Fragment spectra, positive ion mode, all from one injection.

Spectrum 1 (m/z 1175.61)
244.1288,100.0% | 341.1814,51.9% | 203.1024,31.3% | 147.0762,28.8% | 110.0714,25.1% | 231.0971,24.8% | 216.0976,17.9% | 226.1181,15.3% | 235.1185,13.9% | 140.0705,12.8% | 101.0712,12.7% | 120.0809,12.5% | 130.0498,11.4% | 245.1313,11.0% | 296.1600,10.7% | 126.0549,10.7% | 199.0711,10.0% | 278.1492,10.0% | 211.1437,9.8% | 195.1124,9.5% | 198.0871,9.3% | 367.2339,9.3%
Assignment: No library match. Formula: undetermined. By mass alone: 147.0762 C5H11N2O3+, 140.0705 C7H10NO2+, 130.0498 C5H8NO3+, 126.0549 C6H8NO2+, 120.0809 C8H10N+, 110.0714 C5H8N3+, 101.0712 C4H9N2O+. Possible markers: 110.0714 (histidine immonium). It comes off at 3.8 min.

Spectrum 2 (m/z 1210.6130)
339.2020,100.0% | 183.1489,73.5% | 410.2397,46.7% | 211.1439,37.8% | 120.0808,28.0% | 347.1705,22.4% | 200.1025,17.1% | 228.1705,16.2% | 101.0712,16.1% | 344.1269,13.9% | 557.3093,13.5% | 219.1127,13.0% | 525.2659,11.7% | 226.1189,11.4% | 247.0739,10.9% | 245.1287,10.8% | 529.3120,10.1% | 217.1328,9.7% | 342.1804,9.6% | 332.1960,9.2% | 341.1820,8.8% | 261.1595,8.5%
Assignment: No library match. Formula: undetermined. By mass alone: 120.0808 C8H10N+, 101.0712 C4H9N2O+. Possible markers: 120.0808 (phenylalanine immonium). It comes off at 3.8 min.

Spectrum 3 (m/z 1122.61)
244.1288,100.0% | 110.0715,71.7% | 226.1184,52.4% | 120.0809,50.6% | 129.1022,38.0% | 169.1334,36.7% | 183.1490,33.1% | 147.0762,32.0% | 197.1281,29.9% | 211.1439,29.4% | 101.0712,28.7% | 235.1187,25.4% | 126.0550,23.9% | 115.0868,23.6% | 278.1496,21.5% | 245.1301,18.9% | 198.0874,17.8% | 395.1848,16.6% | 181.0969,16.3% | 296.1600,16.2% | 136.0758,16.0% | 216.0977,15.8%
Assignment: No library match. Formula: undetermined. By mass alone: 169.1334 C9H17N2O+, 147.0762 C5H11N2O3+, 136.0758 C8H10NO+, 129.1022 C6H13N2O+, 126.0550 C6H8NO2+, 120.0809 C8H10N+, 115.0868 C5H11N2O+, 101.0712 C4H9N2O+. Possible markers: 136.0758 (tyrosine immonium), 120.0809 (phenylalanine immonium). It comes off at 3.8 min.

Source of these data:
Organisms in the study include: Homo sapiens, Felis catus
MS platform: qExactive
Extract: 70% methanol swab extract
Method: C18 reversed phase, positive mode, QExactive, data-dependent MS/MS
Title: Fermentation Festival Samples GNPS
Repository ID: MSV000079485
